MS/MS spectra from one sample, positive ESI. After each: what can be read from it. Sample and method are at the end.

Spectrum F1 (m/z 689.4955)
67.055 = 2 C5H7+
69.071 = 2 C5H9+
81.070 = 4 C6H9+
83.086 = 2 C6H11+
95.086 = 3 C7H11+
212.794 = 1
241.158 = 1 C17H21O+
300.973 = 3
353.230 = 12 C18H34NaO5+
409.255 = 3 C21H38NaO6+
689.498 = 100 C39H70NaO8+ precursor
Which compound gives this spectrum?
Ion C39H70NaO8+, likely [M+Na]+ of C39H70O8; structure open. Observed at 615 s. Energy setting: 40.

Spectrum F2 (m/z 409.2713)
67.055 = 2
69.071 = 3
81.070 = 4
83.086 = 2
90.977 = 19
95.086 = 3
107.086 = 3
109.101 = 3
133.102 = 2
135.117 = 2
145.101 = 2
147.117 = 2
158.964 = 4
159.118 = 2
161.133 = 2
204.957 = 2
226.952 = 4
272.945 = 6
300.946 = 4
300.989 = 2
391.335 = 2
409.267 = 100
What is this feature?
By mass alone: 161.133 C12H17+, 159.118 C12H15+, 147.117 C11H15+, 145.101 C11H13+, 135.117 C10H15+, 133.102 C10H13+, 109.101 C8H13+, 107.086 C8H11+, 95.086 C7H11+, 83.086 C6H11+, 81.070 C6H9+, 69.071 C5H9+, 67.055 C5H7+. The spectrum may be mixed. Observed at 614 s. Energy setting: 40.

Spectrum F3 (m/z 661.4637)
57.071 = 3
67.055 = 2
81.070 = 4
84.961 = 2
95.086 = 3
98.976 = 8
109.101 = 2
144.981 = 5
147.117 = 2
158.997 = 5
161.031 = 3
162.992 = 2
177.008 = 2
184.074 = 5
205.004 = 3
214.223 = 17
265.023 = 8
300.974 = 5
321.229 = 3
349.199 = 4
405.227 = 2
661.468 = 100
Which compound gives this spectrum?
Ion C37H66NaO8+, likely [M+Na]+ of C37H66O8; structure open. Observed at 613 s. Energy setting: 40.

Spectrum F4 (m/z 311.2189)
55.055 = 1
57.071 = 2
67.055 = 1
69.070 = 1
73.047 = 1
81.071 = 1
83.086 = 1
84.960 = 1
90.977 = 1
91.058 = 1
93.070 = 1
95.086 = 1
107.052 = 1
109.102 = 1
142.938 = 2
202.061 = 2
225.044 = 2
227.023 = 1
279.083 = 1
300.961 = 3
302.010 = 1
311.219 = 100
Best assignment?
Tentative composition C16H32NaO4+. A better scan would help confirm this. Observed at 615 s. Energy setting: 40.

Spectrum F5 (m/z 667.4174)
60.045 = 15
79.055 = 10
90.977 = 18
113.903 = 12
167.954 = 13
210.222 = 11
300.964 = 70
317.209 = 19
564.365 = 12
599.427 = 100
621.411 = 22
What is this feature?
By mass alone: 79.055 C6H7+, 60.045 C2H6NO+. The spectrum may be mixed. Observed at 617 s. Energy setting: 40.

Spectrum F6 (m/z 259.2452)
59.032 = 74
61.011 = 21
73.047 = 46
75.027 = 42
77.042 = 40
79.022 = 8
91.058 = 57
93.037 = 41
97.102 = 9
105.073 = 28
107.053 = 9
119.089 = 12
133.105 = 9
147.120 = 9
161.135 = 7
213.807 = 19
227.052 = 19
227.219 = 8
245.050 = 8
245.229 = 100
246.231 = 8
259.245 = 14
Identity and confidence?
Not annotated. Observed at 612 s. Energy setting: 40.

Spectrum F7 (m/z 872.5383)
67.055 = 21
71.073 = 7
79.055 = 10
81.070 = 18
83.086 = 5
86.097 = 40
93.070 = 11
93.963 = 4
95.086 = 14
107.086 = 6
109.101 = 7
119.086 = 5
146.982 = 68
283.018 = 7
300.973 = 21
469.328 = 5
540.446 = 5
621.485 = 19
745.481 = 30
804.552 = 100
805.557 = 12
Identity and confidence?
By mass alone: 119.086 C9H11+, 109.101 C8H13+, 107.086 C8H11+, 95.086 C7H11+, 93.070 C7H9+, 86.097 C5H12N+, 81.070 C6H9+, 79.055 C6H7+, 67.055 C5H7+. Commonly read as 86.097 (leucine or isoleucine immonium), though other structures fit. Observed at 616 s. Energy setting: 40.

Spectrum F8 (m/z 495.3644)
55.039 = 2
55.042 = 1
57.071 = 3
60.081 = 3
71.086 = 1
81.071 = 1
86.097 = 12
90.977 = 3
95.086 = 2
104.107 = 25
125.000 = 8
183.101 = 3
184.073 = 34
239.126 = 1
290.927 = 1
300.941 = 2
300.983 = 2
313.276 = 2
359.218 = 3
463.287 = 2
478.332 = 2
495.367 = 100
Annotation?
By mass alone: 104.107 C5H14NO+, 86.097 C5H12N+, 60.081 C3H10N+, 57.071 C4H9+. Commonly read as 104.107 (choline), though other structures fit. Observed at 613 s. Energy setting: 40.

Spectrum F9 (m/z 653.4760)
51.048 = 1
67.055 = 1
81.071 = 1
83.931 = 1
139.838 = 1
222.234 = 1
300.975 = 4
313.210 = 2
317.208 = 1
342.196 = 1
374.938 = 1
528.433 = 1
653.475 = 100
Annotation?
By mass alone: 81.071 C6H9+, 67.055 C5H7+. Observed at 613 s. Energy setting: 40.

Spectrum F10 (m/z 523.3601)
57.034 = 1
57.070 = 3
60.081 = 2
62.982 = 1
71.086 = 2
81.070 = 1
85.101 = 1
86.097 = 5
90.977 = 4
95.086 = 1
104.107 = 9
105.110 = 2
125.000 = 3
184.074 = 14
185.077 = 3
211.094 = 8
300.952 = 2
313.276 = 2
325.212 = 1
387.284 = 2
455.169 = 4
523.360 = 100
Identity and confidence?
By mass alone: 104.107 C5H14NO+, 95.086 C7H11+, 86.097 C5H12N+, 85.101 C6H13+, 81.070 C6H9+, 71.086 C5H11+, 60.081 C3H10N+, 57.070 C4H9+, 57.034 C3H5O+. Commonly read as 104.107 (choline), though other structures fit. Observed at 613 s. Energy setting: 40.

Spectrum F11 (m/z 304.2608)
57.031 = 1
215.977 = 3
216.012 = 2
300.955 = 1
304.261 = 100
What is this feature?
Tentative composition C18H35NNaO+. May be an in-source fragment. Observed at 614 s. Energy setting: 40.

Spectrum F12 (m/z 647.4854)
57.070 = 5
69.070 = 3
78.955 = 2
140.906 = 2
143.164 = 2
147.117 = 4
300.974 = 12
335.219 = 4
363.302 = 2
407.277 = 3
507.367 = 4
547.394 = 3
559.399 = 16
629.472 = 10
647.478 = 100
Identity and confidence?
By mass alone: 147.117 C11H15+, 69.070 C5H9+, 57.070 C4H9+. Observed at 612 s. Energy setting: 40.

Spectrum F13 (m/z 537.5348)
57.071 = 3
61.076 = 1
71.086 = 2
281.295 = 29 C18H37N2+
282.278 = 100 C18H36NO+
283.282 = 4
299.305 = 25 C18H39N2O+
300.949 = 1
537.535 = 16 C34H69N2O2+ precursor
Identity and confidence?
Tentatively N-[2-(hexadecanoylamino)ethyl]hexadecanamide, CCCCCCCCCCCCCCCC(=O)NCCNC(=O)CCCCCCCCCCCCCCC or a related isomer (C34H68N2O2, [M+H]+). Likely class: Fatty Acyls. Observed at 615 s. Energy setting: 40.
Chance of each structure for C34H68N2O2 [M+H]+: N-[2-(hexadecanoylamino)ethyl]hexadecanamide, CCCCCCCCCCCCCCCC(=O)NCCNC(=O)CCCCCCCCCCCCCCC, p=68%; something else, p=32%

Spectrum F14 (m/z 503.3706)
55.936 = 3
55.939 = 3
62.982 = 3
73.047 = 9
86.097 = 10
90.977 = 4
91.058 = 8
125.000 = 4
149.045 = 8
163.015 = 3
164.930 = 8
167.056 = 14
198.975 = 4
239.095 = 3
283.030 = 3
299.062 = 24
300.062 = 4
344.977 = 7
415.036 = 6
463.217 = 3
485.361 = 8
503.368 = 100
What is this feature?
Neutral losses: H2O to 485.361. By mass alone: 86.097 C5H12N+. The spectrum may be mixed. Observed at 614 s. Energy setting: 40.

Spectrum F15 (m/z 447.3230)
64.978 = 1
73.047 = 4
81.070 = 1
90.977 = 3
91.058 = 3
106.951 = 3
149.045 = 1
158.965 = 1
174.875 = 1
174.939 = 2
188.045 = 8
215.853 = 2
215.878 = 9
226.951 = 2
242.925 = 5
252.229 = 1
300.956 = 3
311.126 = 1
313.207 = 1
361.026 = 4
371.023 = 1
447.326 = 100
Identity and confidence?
Tentative composition C29H44NaO2+. This ion alone may not settle the call. Observed at 615 s. Energy setting: 40.

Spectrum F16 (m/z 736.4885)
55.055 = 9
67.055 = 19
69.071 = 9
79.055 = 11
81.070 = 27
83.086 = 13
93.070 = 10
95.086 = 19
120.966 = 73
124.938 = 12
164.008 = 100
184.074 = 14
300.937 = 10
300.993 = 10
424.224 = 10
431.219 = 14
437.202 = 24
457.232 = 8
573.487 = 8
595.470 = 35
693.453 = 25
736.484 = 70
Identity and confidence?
Neutral losses: C2H8NO4P to 595.470. By mass alone: 95.086 C7H11+, 93.070 C7H9+, 83.086 C6H11+, 81.070 C6H9+, 79.055 C6H7+, 69.071 C5H9+, 67.055 C5H7+, 55.055 C4H7+. Observed at 615 s. Energy setting: 40.

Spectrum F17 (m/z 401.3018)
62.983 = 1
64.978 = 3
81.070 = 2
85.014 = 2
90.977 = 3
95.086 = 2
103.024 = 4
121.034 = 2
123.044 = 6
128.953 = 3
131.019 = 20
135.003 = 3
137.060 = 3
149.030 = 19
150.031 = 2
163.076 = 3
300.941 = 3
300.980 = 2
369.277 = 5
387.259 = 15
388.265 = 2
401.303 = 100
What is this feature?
Neutral losses: CH4O to 369.277. By mass alone: 95.086 C7H11+, 81.070 C6H9+. Observed at 614 s. Energy setting: 40.

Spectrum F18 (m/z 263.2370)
55.055 = 8 C4H7+
64.978 = 42
67.055 = 36 C5H7+
69.071 = 8 C5H9+
79.055 = 9 C6H7+
81.070 = 44 C6H9+
83.086 = 7 C6H11+
84.960 = 20
90.977 = 9
93.070 = 11 C7H9+
95.086 = 48 C7H11+
107.086 = 8 C8H11+
109.102 = 24 C8H13+
121.101 = 8 C9H13+
123.117 = 11 C9H15+
133.101 = 7 C10H13+
147.117 = 7 C11H15+
194.935 = 17
216.950 = 10
234.961 = 11
245.227 = 17 C18H29+ (loss of H2O)
263.237 = 100 C18H31O+ precursor
Best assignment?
Ion formula C18H31O+; adduct and structure open. Likely class: Fatty Acyls. Observed at 612 s. Energy setting: 40.

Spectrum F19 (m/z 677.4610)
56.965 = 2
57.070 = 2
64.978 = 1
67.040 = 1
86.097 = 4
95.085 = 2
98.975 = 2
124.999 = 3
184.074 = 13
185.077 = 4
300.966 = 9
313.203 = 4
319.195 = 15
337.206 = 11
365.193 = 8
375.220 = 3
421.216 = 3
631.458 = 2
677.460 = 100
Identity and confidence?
Neutral losses: CH2O2 to 631.458. By mass alone: 95.085 C7H11+, 86.097 C5H12N+, 57.070 C4H9+. Ranked ion formulas (unconfirmed): C33H66N4O8P+, score 0.34. Observed at 616 s. Energy setting: 40.

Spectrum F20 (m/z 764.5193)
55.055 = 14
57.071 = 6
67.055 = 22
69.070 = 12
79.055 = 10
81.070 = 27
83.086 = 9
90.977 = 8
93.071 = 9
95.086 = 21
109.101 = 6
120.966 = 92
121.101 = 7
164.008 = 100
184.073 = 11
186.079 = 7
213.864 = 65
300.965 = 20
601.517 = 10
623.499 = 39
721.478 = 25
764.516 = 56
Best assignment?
By mass alone: 121.101 C9H13+, 109.101 C8H13+, 95.086 C7H11+, 93.071 C7H9+, 83.086 C6H11+, 81.070 C6H9+, 79.055 C6H7+, 69.070 C5H9+, 67.055 C5H7+, 57.071 C4H9+, 55.055 C4H7+. Observed at 612 s. Energy setting: 40.

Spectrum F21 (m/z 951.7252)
67.055 = 7 C5H7+
69.071 = 2 C5H9+
71.086 = 1 C5H11+
79.055 = 2 C6H7+
81.070 = 7 C6H9+
83.086 = 1 C6H11+
91.055 = 2 C7H7+
93.070 = 3 C7H9+
95.086 = 4 C7H11+
97.102 = 1 C7H13+
105.070 = 1 C8H9+
107.086 = 1 C8H11+
109.102 = 2 C8H13+
194.005 = 1
213.791 = 7
213.818 = 10
300.961 = 4
353.229 = 6 C18H34NaO5+
405.135 = 1
671.374 = 1
671.482 = 5
951.730 = 100 C57H100NaO9+ precursor
Identity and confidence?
Tentative composition C57H100NaO9+. Observed at 613 s. Energy setting: 40.

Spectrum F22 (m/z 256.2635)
55.055 = 1 C4H7+
57.071 = 7 C4H9+
62.982 = 1
69.070 = 1 C5H9+
71.050 = 1 C4H7O+
71.086 = 3 C5H11+
74.061 = 2 C3H8NO+
83.086 = 1 C6H11+
84.960 = 1
88.076 = 10 C4H10NO+
95.086 = 1 C7H11+
97.101 = 1 C7H13+
100.076 = 1 C5H10NO+
102.092 = 6 C5H12NO+
116.107 = 2 C6H14NO+
120.987 = 1
130.122 = 1 C7H16NO+
212.029 = 1
228.022 = 1
242.040 = 1
243.111 = 7
256.263 = 100 C16H34NO+ precursor
What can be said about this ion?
Likely Palmitamide, CCCCCCCCCCCCCCCC(N)=O or a close isomer (C16H33NO, [M+H]+). Likely class: Fatty Acyls. Observed at 613 s. Energy setting: 40.
Chance of each structure for C16H33NO [M+H]+: Palmitamide, CCCCCCCCCCCCCCCC(N)=O, p=86%; something else, p=14%

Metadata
Sample origin: Triticum aestivum
MS platform: Thermo Q Exactive HF-X Orbitrap
Sample: method: positive polarity, C18; extract: 80% methanol; strain: Zhengmai 7698; material: grain; sample source: wheat grains; chromatography: Reversed phase; Thermo Hypersil GOLD C18 (100 x 2.1mm, 1.9um)
Title: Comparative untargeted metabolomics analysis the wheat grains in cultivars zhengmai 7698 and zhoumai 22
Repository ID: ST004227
